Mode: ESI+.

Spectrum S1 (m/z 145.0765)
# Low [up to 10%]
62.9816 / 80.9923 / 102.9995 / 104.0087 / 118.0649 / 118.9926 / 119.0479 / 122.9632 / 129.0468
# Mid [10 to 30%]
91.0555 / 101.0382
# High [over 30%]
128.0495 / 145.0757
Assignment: Likely formula C9H8N2 ([M+H]+, ion C9H9N2+). Eluted at 2.9 min.
Peaks:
  m/z 145.0757 precursor
  m/z 128.0495 C9H6N+
  m/z 118.0649 C8H8N+
  m/z 101.0382 C8H5+
Chance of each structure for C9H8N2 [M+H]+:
  2-aminoquinoline, Nc1ccc2ccccc2n1 7%
  3-Aminoquinoline, Nc1cnc2ccccc2c1 5%
  something else 88%

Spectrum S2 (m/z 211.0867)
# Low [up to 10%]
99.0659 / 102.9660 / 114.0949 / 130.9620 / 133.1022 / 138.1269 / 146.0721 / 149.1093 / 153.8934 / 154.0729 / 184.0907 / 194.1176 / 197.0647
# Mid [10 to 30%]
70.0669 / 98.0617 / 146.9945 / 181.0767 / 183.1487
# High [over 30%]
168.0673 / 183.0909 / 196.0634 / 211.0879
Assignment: Likely formula C13H10N2O ([M+H]+, ion C13H11N2O+). Eluted at 2.8 min.
Peaks:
  m/z 211.0879 precursor
  m/z 196.0634 C12H8N2O+•
  m/z 183.0909 C12H11N2+
  m/z 181.0767 C12H9N2+
  m/z 168.0673 C11H8N2+•
Chance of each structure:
  Pyocyanin, C[n+]1c2ccccc2nc2c([O-])cccc21 as [M+H]+ 33%
  C[n+]1c2ccccc2nc2cc(O)ccc21 as [M]+ 5%
  something else 62%

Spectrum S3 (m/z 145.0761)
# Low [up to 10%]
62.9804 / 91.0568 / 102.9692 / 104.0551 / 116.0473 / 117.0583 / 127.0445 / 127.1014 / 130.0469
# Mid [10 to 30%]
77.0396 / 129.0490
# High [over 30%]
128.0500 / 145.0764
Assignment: Likely formula C9H8N2 ([M+H]+, ion C9H9N2+). A better scan would help confirm this. Eluted at 3.0 min.
Peaks:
  m/z 145.0764 precursor
  m/z 128.0500 C9H6N+
Chance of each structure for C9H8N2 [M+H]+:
  2-aminoquinoline, Nc1ccc2ccccc2n1 22%
  4-Aminoquinoline, Nc1ccnc2ccccc12 14%
  8-Aminoquinoline, Nc1cccc2cccnc12 7%
  isoquinolin-1-amine, Nc1nccc2ccccc12 3%
  something else 54%

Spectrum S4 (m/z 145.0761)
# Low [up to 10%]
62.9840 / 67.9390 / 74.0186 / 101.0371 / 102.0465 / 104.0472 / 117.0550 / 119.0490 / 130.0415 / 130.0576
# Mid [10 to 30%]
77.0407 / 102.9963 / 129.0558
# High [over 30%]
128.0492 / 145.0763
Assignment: Likely formula C9H8N2 ([M+H]+, ion C9H9N2+). A better scan would help confirm this. Eluted at 2.9 min.
Peaks:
  m/z 145.0763 precursor
  m/z 128.0492 C9H6N+
Chance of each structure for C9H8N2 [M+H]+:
  2-aminoquinoline, Nc1ccc2ccccc2n1 22%
  4-Aminoquinoline, Nc1ccnc2ccccc12 14%
  8-Aminoquinoline, Nc1cccc2cccnc12 7%
  isoquinolin-1-amine, Nc1nccc2ccccc12 3%
  something else 54%

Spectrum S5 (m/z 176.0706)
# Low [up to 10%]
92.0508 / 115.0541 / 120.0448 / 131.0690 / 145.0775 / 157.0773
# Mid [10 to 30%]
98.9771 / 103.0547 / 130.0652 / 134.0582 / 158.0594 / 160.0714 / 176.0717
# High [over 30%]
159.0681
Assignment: Likely formula C10H9NO2 ([M+H]+, ion C10H10NO2+). A better scan would help confirm this. Eluted at 2.6 min.
Peaks:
  m/z 176.0717 precursor
  m/z 159.0681 C10H9NO+•
  m/z 158.0594 C10H8NO+
  m/z 130.0652 C9H8N+
  m/z 120.0448 C7H6NO+
  m/z 103.0547 C8H7+
Chance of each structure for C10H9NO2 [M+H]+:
  6-Methoxyquinoline N-oxide, COc1ccc2c(ccc[n+]2[O-])c1 8%
  Cc1cc(O)c2ccccc2[n+]1[O-] (in silico) 6%
  2-methoxy-1-oxidoquinolin-1-ium, COc1ccc2ccccc2[n+]1[O-] 3%
  something else 83%

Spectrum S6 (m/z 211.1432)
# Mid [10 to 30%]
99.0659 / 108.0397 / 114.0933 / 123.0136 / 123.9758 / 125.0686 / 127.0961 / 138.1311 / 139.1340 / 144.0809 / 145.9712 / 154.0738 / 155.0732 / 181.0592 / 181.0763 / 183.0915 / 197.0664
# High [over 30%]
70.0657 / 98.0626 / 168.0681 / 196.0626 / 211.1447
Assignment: Ion formula C11H19N2O2+; adduct and structure open. Eluted at 2.8 min.

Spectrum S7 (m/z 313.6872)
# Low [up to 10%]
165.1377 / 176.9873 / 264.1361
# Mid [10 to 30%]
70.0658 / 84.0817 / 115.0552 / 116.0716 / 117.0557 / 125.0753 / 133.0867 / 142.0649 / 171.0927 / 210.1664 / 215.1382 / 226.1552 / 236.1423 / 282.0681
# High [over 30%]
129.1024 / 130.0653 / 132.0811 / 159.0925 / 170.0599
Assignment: Fragments with one fitting formula: 70.0658 C4H8N+. Commonly read as 70.0658 (proline immonium), though other structures fit. Eluted at 2.9 min.

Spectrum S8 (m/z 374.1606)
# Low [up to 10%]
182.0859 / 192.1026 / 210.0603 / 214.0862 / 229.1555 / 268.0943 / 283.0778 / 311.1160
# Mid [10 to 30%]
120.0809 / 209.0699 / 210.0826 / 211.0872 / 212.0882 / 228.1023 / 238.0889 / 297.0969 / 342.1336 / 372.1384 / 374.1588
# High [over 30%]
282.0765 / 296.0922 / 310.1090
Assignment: Tentative composition C20H24NO6+. Eluted at 3.0 min.

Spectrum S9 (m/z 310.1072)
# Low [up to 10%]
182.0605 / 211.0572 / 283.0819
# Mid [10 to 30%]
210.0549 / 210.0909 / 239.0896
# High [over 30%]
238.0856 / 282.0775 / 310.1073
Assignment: Likely formula C18H15NO4 ([M+H]+, ion C18H16NO4+). A better scan would help confirm this. Eluted at 2.6 min.
Peaks:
  m/z 310.1073 precursor
  m/z 238.0856 C15H12NO2+
  m/z 210.0909 C14H12NO+
  m/z 210.0549 C13H8NO2+
  m/z 182.0605 C12H8NO+

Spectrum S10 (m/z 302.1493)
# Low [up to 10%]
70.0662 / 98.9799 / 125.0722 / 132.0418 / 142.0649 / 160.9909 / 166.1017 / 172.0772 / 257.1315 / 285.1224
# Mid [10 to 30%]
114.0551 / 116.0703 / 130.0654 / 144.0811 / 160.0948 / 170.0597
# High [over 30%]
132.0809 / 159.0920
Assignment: [M+H]+ of C16H19N3O3; probably trp-pro, NC(Cc1c[nH]c2ccccc12)C(=O)N1CCCC1C(=O)O or a near isomer. Likely class: Carboxylic acids and derivatives. Eluted at 2.6 min.
Peaks:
  m/z 285.1224 C16H17N2O3+
  m/z 170.0597 C11H8NO+
  m/z 159.0920 C10H11N2+
  m/z 144.0811 C10H10N+
  m/z 142.0649 C10H8N+
  m/z 132.0809 C9H10N+
  m/z 130.0654 C9H8N+
  m/z 116.0703 C5H10NO2+
  m/z 114.0551 C5H8NO2+
Chance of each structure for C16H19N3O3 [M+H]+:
  trp-pro, NC(Cc1c[nH]c2ccccc12)C(=O)N1CCCC1C(=O)O 82%
  something else 18%

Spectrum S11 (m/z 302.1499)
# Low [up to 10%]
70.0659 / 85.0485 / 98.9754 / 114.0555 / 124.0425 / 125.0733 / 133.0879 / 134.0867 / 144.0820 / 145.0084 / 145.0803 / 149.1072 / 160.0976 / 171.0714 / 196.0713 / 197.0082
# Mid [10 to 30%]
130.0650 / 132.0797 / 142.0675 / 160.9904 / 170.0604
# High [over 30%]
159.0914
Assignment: [M+H]+ of C16H19N3O3; probably trp-pro, NC(Cc1c[nH]c2ccccc12)C(=O)N1CCCC1C(=O)O or a near isomer. A better scan would help confirm this. Eluted at 2.6 min.
Peaks:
  m/z 196.0713 C8H10N3O3+
  m/z 170.0604 C11H8NO+
  m/z 159.0914 C10H11N2+
  m/z 132.0797 C9H10N+
  m/z 130.0650 C9H8N+
  m/z 114.0555 C5H8NO2+
  m/z 70.0659 C4H8N+
Chance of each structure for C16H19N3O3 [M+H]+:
  trp-pro, NC(Cc1c[nH]c2ccccc12)C(=O)N1CCCC1C(=O)O 34%
  something else 66%

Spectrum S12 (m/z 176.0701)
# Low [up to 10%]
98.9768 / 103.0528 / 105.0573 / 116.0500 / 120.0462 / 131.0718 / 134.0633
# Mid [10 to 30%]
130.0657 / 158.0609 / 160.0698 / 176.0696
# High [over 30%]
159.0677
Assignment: Likely formula C10H9NO2 ([M+H]+, ion C10H10NO2+). A better scan would help confirm this. Eluted at 2.7 min.
Peaks:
  m/z 176.0696 precursor
  m/z 159.0677 C10H9NO+•
  m/z 158.0609 C10H8NO+
  m/z 130.0657 C9H8N+
  m/z 116.0500 C8H6N+
Chance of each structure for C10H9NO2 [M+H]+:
  6-Methoxyquinoline N-oxide, COc1ccc2c(ccc[n+]2[O-])c1 8%
  Cc1cc(O)c2ccccc2[n+]1[O-] (in silico) 6%
  2-methoxy-1-oxidoquinolin-1-ium, COc1ccc2ccccc2[n+]1[O-] 3%
  something else 83%

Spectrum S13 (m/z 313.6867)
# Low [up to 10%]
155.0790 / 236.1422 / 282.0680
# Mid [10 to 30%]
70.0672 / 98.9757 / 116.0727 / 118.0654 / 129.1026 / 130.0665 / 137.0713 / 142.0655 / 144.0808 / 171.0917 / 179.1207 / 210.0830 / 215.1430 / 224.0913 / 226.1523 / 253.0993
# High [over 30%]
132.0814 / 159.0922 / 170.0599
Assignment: Not annotated. Eluted at 2.9 min.

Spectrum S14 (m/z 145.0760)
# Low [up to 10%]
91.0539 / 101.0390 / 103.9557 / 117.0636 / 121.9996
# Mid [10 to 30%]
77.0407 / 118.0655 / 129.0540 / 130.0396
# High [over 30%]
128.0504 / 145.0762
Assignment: Ion formula C9H9N2+; adduct and structure open. A better scan would help confirm this. Eluted at 3.0 min.

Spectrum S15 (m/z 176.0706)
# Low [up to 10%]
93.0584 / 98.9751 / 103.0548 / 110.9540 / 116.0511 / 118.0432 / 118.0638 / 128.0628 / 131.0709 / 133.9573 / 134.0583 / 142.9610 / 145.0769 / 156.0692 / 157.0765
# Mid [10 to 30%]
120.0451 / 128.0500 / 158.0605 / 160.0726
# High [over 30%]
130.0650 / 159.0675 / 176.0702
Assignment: Likely formula C10H9NO2 ([M+H]+, ion C10H10NO2+). A better scan would help confirm this. Eluted at 2.6 min.
Peaks:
  m/z 176.0702 precursor
  m/z 159.0675 C10H9NO+•
  m/z 158.0605 C10H8NO+
  m/z 130.0650 C9H8N+
  m/z 128.0500 C9H6N+
  m/z 120.0451 C7H6NO+
  m/z 103.0548 C8H7+
Chance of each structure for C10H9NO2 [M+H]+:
  6-Methoxyquinoline N-oxide, COc1ccc2c(ccc[n+]2[O-])c1 8%
  Cc1cc(O)c2ccccc2[n+]1[O-] (in silico) 6%
  2-methoxy-1-oxidoquinolin-1-ium, COc1ccc2ccccc2[n+]1[O-] 3%
  something else 83%

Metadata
Source: Pseudomonas aeruginosa
Instrument: impact
Sample: porcine gastric mucin % w/v: 0.5; setting: static 24-well plate, 37 C; time: 72 h; strain: PAO1; medium: Romling artificial sputum medium
Title: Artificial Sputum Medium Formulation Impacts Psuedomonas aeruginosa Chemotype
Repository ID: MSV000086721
